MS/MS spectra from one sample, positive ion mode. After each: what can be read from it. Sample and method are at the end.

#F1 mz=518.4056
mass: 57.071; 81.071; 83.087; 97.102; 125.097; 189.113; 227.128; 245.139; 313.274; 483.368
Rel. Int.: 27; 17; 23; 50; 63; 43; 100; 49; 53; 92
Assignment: Tentative composition C28H56NO7+. Retention 6.5 min.
Peaks:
m/z 483.368 C28H51O6+ (H2O + NH3 lost)
m/z 313.274 C19H37O3+
m/z 245.139 C12H21O5+
m/z 227.128 C12H19O4+
m/z 189.113 C9H17O4+
m/z 125.097 C8H13O+
m/z 97.102 C7H13+
m/z 83.087 C6H11+
m/z 81.071 C6H9+
m/z 57.071 C4H9+

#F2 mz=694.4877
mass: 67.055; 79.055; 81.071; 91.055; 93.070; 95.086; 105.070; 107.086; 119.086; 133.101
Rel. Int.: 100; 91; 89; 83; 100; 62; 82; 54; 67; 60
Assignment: Formula candidates: C39H68NO9+ (score 0.68, explains 100%). The first would be C39H67NO9 as [M+H]+. Under C39H68NO9+: fragments: 119.086 C9H11+, 107.086 C8H11+, 105.070 C8H9+, 95.086 C7H11+, 93.070 C7H9+, 91.055 C7H7+, 81.071 C6H9+, 79.055 C6H7+, 67.055 C5H7+. Retention 6.2 min.

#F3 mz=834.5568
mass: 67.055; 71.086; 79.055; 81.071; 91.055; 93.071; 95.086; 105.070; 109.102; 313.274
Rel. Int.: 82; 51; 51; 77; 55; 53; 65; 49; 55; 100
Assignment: Low-mass fragments fit 109.102 C8H13+, 105.070 C8H9+, 95.086 C7H11+, 93.071 C7H9+, 91.055 C7H7+, 81.071 C6H9+, 79.055 C6H7+, 71.086 C5H11+, 67.055 C5H7+. Retention 6.4 min.

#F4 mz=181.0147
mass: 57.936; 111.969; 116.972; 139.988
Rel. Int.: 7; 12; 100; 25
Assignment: Likely inorganic or metal-containing ion. Retention 6.8 min.

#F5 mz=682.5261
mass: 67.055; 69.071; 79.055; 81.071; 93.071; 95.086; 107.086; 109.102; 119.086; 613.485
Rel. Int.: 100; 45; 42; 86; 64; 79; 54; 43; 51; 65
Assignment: Formula candidates: C39H72NO8+ (score 0.85, explains 96%). Under C39H72NO8+: fragments: 119.086 C9H11+, 109.102 C8H13+, 107.086 C8H11+, 95.086 C7H11+, 93.071 C7H9+, 81.071 C6H9+, 79.055 C6H7+, 69.071 C5H9+, 67.055 C5H7+. Retention 6.6 min.

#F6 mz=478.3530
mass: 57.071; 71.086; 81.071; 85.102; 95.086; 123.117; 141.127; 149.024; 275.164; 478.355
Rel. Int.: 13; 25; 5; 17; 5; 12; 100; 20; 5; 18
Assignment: Tentative composition C28H48NO5+. This scan alone may not settle the call. Retention 6.3 min.
Peaks:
m/z 478.355 precursor
m/z 275.164 C17H23O3+
m/z 149.024 C8H5O3+
m/z 141.127 C9H17O+
m/z 123.117 C9H15+
m/z 95.086 C7H11+
m/z 85.102 C6H13+
m/z 81.071 C6H9+
m/z 71.086 C5H11+
m/z 57.071 C4H9+

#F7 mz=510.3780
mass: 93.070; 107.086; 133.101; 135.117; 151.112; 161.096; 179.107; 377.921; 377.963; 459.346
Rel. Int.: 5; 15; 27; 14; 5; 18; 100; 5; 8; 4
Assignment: Ion C29H52NO6+, likely [M+NH4]+ of C29H48O6; structure open. Retention 6.1 min.
Peaks:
m/z 179.107 C11H15O2+
m/z 161.096 C11H13O+
m/z 151.112 C10H15O+
m/z 135.117 C10H15+
m/z 107.086 C8H11+
m/z 93.070 C7H9+

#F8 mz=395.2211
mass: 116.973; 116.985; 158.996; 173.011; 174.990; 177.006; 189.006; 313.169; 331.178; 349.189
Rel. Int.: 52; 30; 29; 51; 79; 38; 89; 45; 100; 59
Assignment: No confident match or formula. Retention 6.4 min.

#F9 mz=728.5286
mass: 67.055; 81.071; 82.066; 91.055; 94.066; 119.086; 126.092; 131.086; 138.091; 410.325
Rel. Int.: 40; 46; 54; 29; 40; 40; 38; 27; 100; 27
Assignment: A weak lead: HexCer 34:3;O4, C40H73NO10, [M+H]+. This scan alone may not settle the call. Retention 6.6 min.
Peaks:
m/z 138.091 C8H12NO+
m/z 131.086 C10H11+
m/z 126.092 C7H12NO+
m/z 119.086 C9H11+
m/z 94.066 C6H8N+
m/z 91.055 C7H7+
m/z 82.066 C5H8N+
m/z 81.071 C6H9+
m/z 67.055 C5H7+

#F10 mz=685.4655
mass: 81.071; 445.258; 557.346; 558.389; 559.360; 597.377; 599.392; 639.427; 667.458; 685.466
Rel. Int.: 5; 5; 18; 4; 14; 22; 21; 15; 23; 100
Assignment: Tentative composition C39H66NaO8+. Another ion of the same compound would help confirm this. Retention 6.4 min.
Peaks:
m/z 685.466 precursor
m/z 667.458 C39H64NaO7+ (H2O lost)
m/z 639.427 C37H60NaO7+ (C2H6O lost)
m/z 599.392 C34H56NaO7+ (C5H10O lost)
m/z 597.377 C34H54NaO7+ (C5H12O lost)
m/z 559.360 C31H52NaO7+ (C8H14O lost)
m/z 558.389 C32H55NaO6+•
m/z 557.346 C31H50NaO7+ (C8H16O lost)
m/z 81.071 C6H9+

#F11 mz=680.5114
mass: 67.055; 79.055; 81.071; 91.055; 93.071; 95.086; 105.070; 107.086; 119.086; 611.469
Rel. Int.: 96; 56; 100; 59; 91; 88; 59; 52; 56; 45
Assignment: Tentative composition C39H70NO8+. Retention 6.4 min.
Peaks:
m/z 119.086 C9H11+
m/z 107.086 C8H11+
m/z 105.070 C8H9+
m/z 95.086 C7H11+
m/z 93.071 C7H9+
m/z 91.055 C7H7+
m/z 81.071 C6H9+
m/z 79.055 C6H7+
m/z 67.055 C5H7+

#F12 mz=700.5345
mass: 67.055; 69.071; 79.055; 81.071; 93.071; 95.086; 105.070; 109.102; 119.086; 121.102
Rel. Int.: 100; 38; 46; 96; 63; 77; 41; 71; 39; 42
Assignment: Formula candidates: C39H74NO9+ (score 0.76, explains 96%). The first would be C39H73NO9 as [M+H]+. Under C39H74NO9+: main product ions: 119.086 C9H11+, 109.102 C8H13+, 105.070 C8H9+, 95.086 C7H11+, 93.071 C7H9+, 81.071 C6H9+, 79.055 C6H7+, 69.071 C5H9+, 67.055 C5H7+. Retention 6.8 min.

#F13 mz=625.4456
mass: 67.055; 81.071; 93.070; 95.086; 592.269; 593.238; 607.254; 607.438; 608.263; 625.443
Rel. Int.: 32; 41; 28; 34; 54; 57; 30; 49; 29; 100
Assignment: Losses from the precursor: H2O to 607.438. Low-mass fragments fit 95.086 C7H11+, 93.070 C7H9+, 81.071 C6H9+, 67.055 C5H7+. Retention 6.2 min.

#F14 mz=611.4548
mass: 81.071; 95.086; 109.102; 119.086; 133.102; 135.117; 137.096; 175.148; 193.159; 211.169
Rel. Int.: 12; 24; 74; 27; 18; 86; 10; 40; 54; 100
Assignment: Low-mass fragments fit 135.117 C10H15+, 119.086 C9H11+, 109.102 C8H13+, 95.086 C7H11+, 81.071 C6H9+. Formula candidates: C35H63O8+ (score 0.23, explains 100%). Retention 6.7 min.

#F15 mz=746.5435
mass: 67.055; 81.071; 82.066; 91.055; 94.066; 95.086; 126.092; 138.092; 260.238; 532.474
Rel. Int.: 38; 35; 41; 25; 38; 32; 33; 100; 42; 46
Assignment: Formula candidates: C40H76NO11+ (score 0.63, explains 94%). The first would be C40H75NO11 as [M+H]+. Under C40H76NO11+: main product ions: 532.474 C34H62NO3+, 260.238 C18H30N+, 138.092 C8H12NO+, 126.092 C7H12NO+, 95.086 C7H11+, 94.066 C6H8N+, 91.055 C7H7+, 82.066 C5H8N+, 81.071 C6H9+, 67.055 C5H7+. Retention 6.6 min.

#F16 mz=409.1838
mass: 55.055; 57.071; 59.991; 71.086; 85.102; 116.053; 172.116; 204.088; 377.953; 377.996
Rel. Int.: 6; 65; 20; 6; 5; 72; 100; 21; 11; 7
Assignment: Low-mass fragments fit 85.102 C6H13+, 71.086 C5H11+, 57.071 C4H9+, 55.055 C4H7+. Retention 6.6 min.

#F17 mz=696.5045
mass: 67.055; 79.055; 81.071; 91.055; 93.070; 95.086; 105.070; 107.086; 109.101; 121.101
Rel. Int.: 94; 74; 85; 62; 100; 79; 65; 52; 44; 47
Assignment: Formula candidates: C39H70NO9+ (score 0.83, explains 92%). The first would be C39H69NO9 as [M+H]+. Under C39H70NO9+: assigned ions: 109.101 C8H13+, 107.086 C8H11+, 105.070 C8H9+, 95.086 C7H11+, 93.070 C7H9+, 91.055 C7H7+, 81.071 C6H9+, 79.055 C6H7+, 67.055 C5H7+. Retention 6.5 min.

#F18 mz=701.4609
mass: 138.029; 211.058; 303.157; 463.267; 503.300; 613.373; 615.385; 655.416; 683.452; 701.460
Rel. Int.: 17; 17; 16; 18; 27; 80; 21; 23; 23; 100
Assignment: Losses from the precursor: H2O to 683.452. Retention 6.4 min.

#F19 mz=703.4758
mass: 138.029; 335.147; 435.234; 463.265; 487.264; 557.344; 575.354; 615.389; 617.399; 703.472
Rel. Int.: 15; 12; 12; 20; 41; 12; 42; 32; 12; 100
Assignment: Unassigned. Retention 6.6 min.

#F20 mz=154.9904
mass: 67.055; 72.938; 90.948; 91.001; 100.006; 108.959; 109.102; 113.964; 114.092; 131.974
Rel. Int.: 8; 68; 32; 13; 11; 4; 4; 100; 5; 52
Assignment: Likely inorganic or metal-containing ion. Retention 6.7 min.

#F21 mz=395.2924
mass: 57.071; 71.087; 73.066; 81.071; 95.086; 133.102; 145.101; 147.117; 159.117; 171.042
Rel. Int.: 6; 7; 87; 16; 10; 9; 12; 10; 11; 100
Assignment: Low-mass fragments fit 159.117 C12H15+, 147.117 C11H15+, 145.101 C11H13+, 95.086 C7H11+, 81.071 C6H9+, 73.066 C4H9O+, 71.087 C5H11+. Formula candidates: C20H44O5P+ (score 0.14, explains 96%). Retention 6.3 min.

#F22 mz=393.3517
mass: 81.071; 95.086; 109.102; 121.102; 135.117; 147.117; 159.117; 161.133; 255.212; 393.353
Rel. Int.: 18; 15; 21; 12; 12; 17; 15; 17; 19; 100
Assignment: Tentative composition C29H45+. Retention 6.3 min.
Peaks:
m/z 393.353 precursor
m/z 255.212 C19H27+ (C10H18 lost)
m/z 161.133 C12H17+
m/z 159.117 C12H15+
m/z 147.117 C11H15+
m/z 135.117 C10H15+
m/z 109.102 C8H13+
m/z 95.086 C7H11+
m/z 81.071 C6H9+

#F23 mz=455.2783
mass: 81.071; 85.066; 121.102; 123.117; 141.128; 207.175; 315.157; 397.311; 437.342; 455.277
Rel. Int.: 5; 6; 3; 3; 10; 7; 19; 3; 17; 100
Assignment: Low-mass fragments fit 123.117 C9H15+, 85.066 C5H9O+, 81.071 C6H9+. Retention 6.4 min.

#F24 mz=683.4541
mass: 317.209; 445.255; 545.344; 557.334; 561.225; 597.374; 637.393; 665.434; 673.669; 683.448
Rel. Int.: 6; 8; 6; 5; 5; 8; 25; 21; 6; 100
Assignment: Unassigned. Retention 6.2 min.

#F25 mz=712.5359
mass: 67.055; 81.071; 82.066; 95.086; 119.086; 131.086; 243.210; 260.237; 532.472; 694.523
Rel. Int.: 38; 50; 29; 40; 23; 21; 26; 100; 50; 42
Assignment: A weak lead: HexCer 34:3;O3, C40H73NO9, [M+H]+. Retention 6.6 min.
Peaks:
m/z 260.237 C18H30N+
m/z 243.210 C18H27+
m/z 131.086 C10H11+
m/z 119.086 C9H11+
m/z 95.086 C7H11+
m/z 82.066 C5H8N+
m/z 81.071 C6H9+
m/z 67.055 C5H7+

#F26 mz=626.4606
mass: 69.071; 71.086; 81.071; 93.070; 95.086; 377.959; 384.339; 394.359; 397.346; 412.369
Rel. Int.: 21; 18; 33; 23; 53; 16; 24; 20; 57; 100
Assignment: Tentative composition C35H64NO8+. Retention 6.6 min.
Peaks:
m/z 412.369 C29H48O+•
m/z 384.339 C27H44O+•
m/z 95.086 C7H11+
m/z 93.070 C7H9+
m/z 81.071 C6H9+
m/z 71.086 C5H11+
m/z 69.071 C5H9+

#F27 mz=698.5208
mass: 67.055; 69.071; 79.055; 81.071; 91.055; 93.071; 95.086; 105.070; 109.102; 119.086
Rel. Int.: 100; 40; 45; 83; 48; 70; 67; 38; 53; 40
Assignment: Ion C39H72NO9+, likely [M+NH4]+ of C39H68O9; structure open. Another ion of the same compound would help confirm this. Retention 6.6 min.
Peaks:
m/z 119.086 C9H11+
m/z 109.102 C8H13+
m/z 105.070 C8H9+
m/z 95.086 C7H11+
m/z 93.071 C7H9+
m/z 91.055 C7H7+
m/z 81.071 C6H9+
m/z 79.055 C6H7+
m/z 69.071 C5H9+
m/z 67.055 C5H7+

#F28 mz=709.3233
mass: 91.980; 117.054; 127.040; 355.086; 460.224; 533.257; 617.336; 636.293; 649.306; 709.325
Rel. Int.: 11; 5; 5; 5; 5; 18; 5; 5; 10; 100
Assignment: Losses from the precursor: C2H4O2 to 649.306. Low-mass fragments fit 127.040 C6H7O3+, 117.054 C5H9O3+. Retention 6.3 min.

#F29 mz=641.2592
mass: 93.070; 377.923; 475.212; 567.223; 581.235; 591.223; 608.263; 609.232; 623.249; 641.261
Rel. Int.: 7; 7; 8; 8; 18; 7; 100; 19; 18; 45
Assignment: Losses from the precursor: H2O to 623.249. Low-mass fragments fit 93.070 C7H9+. Formula candidates: C32H42NaO12+ (score 0.32, explains 67%). Retention 6.2 min.

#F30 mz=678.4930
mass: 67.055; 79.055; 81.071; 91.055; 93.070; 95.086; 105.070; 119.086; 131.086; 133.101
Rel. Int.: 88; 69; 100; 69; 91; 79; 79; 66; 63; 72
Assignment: Low-mass fragments fit 131.086 C10H11+, 119.086 C9H11+, 105.070 C8H9+, 95.086 C7H11+, 93.070 C7H9+, 91.055 C7H7+, 81.071 C6H9+, 79.055 C6H7+, 67.055 C5H7+. Retention 6.2 min.

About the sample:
Species: Jatropha mahafalensis
Instrument: Q Exactive
Study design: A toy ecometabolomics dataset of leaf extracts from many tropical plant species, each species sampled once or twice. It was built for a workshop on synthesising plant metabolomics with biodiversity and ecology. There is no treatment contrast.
This injection: extract: ethyl acetate (100%); method: Q Exactive, reverse phase C18, ESI positive; material: leaves
Study: sdiv ecometabolomics toydataset
Repository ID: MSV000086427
